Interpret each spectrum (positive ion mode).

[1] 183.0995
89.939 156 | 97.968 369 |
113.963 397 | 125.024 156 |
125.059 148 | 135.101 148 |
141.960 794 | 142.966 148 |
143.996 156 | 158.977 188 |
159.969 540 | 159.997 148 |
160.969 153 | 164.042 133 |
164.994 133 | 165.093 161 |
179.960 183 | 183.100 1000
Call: By mass alone: 135.101 C6H15O3+. Formula: undetermined. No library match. Retention 56 s.

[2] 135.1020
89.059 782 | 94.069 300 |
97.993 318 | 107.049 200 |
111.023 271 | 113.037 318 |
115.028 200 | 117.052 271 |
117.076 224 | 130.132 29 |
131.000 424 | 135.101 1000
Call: C6H15O3+; most likely C6H14O3 as [M+H]+. No structure assigned. Retention 69 s.

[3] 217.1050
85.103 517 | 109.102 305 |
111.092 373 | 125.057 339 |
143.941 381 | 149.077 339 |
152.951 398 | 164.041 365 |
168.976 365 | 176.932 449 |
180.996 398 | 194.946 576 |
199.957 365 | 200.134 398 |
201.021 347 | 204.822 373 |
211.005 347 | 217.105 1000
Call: By mass alone: 111.092 C6H11N2+. Formula: undetermined. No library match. Retention 71 s.

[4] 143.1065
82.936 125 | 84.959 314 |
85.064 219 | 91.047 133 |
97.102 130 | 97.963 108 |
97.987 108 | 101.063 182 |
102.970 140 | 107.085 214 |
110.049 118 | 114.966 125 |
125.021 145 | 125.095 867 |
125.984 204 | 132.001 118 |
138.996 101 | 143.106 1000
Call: Composition C8H15O2+; not identified further. Retention 80 s.

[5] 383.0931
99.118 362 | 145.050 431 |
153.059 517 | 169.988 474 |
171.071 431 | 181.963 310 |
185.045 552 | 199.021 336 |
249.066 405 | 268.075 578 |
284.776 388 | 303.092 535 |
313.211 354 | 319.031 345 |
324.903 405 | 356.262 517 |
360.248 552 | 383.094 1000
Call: By mass alone: 99.118 C7H15+. Formula: undetermined. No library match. Retention 110 s.

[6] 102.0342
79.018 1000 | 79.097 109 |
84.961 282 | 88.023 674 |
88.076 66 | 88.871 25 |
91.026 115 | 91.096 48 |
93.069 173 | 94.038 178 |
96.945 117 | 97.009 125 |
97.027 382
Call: Formula: undetermined. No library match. Retention 113 s.

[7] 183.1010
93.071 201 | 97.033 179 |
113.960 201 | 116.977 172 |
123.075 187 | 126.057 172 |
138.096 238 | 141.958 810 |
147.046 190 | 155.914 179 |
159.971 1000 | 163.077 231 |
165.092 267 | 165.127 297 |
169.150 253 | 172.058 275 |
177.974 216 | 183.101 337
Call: Best ion formula, uncertain: C10H15O3+. The call may need more than this one scan. Much of the strong signal is not assigned to this ion. Retention 122 s.

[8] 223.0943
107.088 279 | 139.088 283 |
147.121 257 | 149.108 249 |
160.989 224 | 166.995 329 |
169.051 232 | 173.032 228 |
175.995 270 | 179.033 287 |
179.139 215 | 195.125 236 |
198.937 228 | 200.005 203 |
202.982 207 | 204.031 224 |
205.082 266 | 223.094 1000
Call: Formula: undetermined. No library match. Retention 125 s.

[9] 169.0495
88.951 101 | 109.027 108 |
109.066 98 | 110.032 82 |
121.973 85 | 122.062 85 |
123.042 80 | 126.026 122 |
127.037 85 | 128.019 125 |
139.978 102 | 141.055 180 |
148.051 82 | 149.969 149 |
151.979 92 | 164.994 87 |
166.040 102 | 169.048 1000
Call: Neutral losses: CO to 141.055. By mass alone: 109.066 C7H9O+. Formula: undetermined. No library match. Retention 132 s.

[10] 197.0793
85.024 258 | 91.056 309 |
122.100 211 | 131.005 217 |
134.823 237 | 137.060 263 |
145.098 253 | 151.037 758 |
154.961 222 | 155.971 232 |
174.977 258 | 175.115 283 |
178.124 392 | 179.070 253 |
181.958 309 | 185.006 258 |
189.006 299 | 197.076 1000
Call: Neutral losses: H2O to 179.070, C2H6O to 151.037. Formula: undetermined. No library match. Retention 133 s.

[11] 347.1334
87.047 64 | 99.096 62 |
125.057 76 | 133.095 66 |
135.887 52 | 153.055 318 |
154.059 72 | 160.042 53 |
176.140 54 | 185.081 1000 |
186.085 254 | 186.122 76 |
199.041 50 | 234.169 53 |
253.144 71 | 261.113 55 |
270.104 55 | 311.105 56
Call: C15H23O9+; most likely C15H22O9 as [M+H]+. No structure assigned. Retention 138 s.
Peak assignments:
199.041 C12H7O3+
185.081 C9H13O4+
153.055 C8H9O3+

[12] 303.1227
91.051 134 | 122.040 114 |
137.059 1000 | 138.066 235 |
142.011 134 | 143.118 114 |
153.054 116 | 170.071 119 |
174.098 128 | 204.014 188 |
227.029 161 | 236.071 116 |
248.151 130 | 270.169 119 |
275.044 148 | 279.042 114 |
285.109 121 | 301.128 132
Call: Best ion formula, uncertain: C17H19O5+. Much of the strong signal is not assigned to this ion. Retention 138 s.

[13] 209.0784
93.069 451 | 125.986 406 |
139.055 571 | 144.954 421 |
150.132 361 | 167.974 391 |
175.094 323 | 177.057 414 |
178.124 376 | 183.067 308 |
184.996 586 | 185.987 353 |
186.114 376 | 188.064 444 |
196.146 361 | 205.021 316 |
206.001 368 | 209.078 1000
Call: Best ion formula, uncertain: C9H14NaO4+. Another ion of the same compound would help confirm this. Much of the strong signal is not assigned to this ion. Retention 141 s.

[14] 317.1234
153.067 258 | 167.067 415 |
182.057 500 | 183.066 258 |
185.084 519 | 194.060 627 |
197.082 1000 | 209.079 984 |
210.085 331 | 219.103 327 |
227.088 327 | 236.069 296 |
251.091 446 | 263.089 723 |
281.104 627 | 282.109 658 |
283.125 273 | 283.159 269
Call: Best ion formula, uncertain: C14H21O8+. Retention 142 s.

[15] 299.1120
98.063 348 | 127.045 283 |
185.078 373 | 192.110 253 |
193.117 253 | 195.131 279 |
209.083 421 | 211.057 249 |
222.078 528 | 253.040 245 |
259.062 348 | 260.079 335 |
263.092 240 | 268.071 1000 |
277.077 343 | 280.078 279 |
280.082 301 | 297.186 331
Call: Neutral losses: CH5N to 268.071, 2 H2O to 263.092. Formula: undetermined. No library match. Retention 145 s.

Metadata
Organism: Homo sapiens
Acquired on: maXis
Preparation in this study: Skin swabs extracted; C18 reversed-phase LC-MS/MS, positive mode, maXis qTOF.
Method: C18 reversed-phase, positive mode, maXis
Material: skin swab
Study: Skin of the Hadza - C18-LC-MS/MS Positive Polarity
Keywords: food, honey, plants, environment
